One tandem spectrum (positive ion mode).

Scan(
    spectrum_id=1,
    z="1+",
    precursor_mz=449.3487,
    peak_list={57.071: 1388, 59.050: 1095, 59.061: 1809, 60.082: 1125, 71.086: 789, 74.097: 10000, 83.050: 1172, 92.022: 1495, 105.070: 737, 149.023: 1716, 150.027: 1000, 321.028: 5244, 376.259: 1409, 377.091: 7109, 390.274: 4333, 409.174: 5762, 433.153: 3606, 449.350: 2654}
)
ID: Low-mass fragments fit 149.023 C8H5O3+, 105.070 C8H9+, 83.050 C5H7O+, 74.097 C4H12N+, 71.086 C5H11+. Possible markers: 149.023 (phthalate). Observed at 2.2 min.

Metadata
Source: Homo sapiens
Mass spectrometer: Q-Exactive MS
Study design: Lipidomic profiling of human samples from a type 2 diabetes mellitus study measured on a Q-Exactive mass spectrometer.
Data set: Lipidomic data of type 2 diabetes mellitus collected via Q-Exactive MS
